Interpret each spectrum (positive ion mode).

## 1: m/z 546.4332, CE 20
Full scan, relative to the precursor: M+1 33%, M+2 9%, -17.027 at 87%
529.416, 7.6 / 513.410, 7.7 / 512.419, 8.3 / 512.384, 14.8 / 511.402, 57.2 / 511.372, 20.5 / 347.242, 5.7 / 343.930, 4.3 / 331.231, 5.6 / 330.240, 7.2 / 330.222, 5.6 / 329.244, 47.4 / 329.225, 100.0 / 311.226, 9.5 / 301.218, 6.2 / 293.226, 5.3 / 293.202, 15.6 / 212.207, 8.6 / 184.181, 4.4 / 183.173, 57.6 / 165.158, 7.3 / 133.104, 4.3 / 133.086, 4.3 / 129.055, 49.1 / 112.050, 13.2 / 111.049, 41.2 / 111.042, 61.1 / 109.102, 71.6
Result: Ion formula probably C30H60NO7+. RT 3.4 min.
Fragment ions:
109.102 C8H13+
111.042 C6H7O2+
129.055 C6H9O3+
183.173 C12H23O+
293.226 C22H29+
347.242 C18H35O6+
511.402 C30H55O6+ (H2O + NH3 lost)
529.416 C30H57O7+ (NH3 lost)

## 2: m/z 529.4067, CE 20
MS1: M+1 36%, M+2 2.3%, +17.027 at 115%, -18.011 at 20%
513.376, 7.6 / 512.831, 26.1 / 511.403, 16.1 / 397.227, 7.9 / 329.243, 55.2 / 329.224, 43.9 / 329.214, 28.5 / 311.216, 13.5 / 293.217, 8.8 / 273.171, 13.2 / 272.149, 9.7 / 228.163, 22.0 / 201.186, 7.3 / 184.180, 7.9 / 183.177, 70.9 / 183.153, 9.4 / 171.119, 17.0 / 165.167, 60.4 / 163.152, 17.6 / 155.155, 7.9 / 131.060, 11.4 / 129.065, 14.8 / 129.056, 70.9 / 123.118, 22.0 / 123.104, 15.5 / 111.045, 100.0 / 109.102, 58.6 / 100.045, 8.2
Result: Ion formula probably C30H57O7+. Some main peaks are unassigned, so the spectrum may be mixed. RT 3.5 min.

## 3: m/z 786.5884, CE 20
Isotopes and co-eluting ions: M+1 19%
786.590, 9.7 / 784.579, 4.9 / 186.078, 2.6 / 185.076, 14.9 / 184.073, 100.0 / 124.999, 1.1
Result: Ion formula C44H85NO8P+; adduct and structure open. A better scan would help confirm this. RT 4.4 min.
Fragment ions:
184.073 C5H15NO4P+

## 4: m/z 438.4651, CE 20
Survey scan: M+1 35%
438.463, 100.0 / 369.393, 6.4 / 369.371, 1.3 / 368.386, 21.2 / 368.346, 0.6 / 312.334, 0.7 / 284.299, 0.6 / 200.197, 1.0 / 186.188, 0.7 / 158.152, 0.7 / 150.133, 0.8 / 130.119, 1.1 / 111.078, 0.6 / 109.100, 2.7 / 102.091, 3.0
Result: Likely N-pentyltetracosanamide, CCCCCCCCCCCCCCCCCCCCCCCC(=O)NCCCCC or a close isomer (C29H59NO, [M+H]+). A better scan would help confirm this. RT 4.8 min.
Fragment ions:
102.091 C5H12NO+
109.100 C8H13+
368.386 C24H50NO+ (C5H10 lost)
438.463 C29H60NO+ (precursor)
Chance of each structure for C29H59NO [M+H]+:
0.37 N-pentyltetracosanamide, CCCCCCCCCCCCCCCCCCCCCCCC(=O)NCCCCC
0.63 something else

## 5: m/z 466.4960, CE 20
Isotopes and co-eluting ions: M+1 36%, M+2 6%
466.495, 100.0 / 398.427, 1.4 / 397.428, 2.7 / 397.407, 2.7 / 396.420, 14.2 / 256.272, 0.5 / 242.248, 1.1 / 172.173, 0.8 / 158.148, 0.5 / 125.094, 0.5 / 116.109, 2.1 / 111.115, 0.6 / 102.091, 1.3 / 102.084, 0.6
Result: Tentatively N-pentylhexacosanamide, CCCCCCCCCCCCCCCCCCCCCCCCCC(=O)NCCCCC or a related isomer (C31H63NO, [M+H]+). A better scan would help confirm this. RT 5.4 min.
Fragment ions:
102.091 C5H12NO+
242.248 C15H32NO+
396.420 C26H54NO+ (C5H10 lost)
466.495 C31H64NO+ (precursor)
Chance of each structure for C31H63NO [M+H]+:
0.65 N-pentylhexacosanamide, CCCCCCCCCCCCCCCCCCCCCCCCCC(=O)NCCCCC
0.35 something else

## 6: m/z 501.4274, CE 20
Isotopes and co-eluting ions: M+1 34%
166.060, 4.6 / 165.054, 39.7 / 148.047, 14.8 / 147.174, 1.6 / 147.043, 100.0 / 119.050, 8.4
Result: Likely tetracosyl 3-(4-hydroxyphenyl)prop-2-enoate, CCCCCCCCCCCCCCCCCCCCCCCCOC(=O)C=Cc1ccc(O)cc1 or a close isomer (C33H56O3, [M+H]+). Likely class: Cinnamic acids and derivatives. RT 5.4 min.
Fragment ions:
119.050 C8H7O+
147.043 C9H7O2+
165.054 C9H9O3+
Chance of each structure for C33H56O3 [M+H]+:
0.72 tetracosyl 3-(4-hydroxyphenyl)prop-2-enoate, CCCCCCCCCCCCCCCCCCCCCCCCOC(=O)C=Cc1ccc(O)cc1
0.28 something else

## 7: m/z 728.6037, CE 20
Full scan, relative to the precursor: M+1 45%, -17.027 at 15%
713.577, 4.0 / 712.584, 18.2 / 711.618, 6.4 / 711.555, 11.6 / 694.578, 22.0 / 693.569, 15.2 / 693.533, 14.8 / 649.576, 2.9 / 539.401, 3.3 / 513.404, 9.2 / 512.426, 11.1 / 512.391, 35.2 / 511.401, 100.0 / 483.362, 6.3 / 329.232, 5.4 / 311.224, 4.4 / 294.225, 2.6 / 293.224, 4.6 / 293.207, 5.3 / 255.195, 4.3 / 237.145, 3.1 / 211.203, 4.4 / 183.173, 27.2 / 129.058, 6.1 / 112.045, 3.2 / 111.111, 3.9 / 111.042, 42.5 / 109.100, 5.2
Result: Ion formula probably C42H82NO8+. A better scan would help confirm this. RT 5.4 min.
Fragment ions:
109.100 C8H13+
111.042 C6H7O2+
183.173 C12H23O+
255.195 C15H27O3+
293.224 C22H29+
329.232 C18H33O5+
511.401 C30H55O6+
512.391 C29H54NO6+
512.426 C30H58NO5+
693.569 C42H77O7+ (H2O + NH3 lost)

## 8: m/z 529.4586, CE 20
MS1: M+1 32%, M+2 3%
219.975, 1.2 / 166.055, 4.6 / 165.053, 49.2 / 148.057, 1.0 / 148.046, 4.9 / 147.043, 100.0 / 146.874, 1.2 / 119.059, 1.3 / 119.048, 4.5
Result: Tentatively hexacosyl (E)-3-(4-hydroxyphenyl)prop-2-enoate, CCCCCCCCCCCCCCCCCCCCCCCCCCOC(=O)C=Cc1ccc(O)cc1 or a related isomer (C35H60O3, [M+H]+). Likely class: Cinnamic acids and derivatives. RT 5.9 min.
Fragment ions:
119.048 C8H7O+
147.043 C9H7O2+
165.053 C9H9O3+
Chance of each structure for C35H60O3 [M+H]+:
0.51 hexacosyl (E)-3-(4-hydroxyphenyl)prop-2-enoate, CCCCCCCCCCCCCCCCCCCCCCCCCCOC(=O)C=Cc1ccc(O)cc1
0.49 something else

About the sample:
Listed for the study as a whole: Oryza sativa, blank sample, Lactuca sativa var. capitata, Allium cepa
Instrument: Waters Xevo G2 Q-Tof
Sample: tissue: calyx; organism: Fragaria x ananassa
Data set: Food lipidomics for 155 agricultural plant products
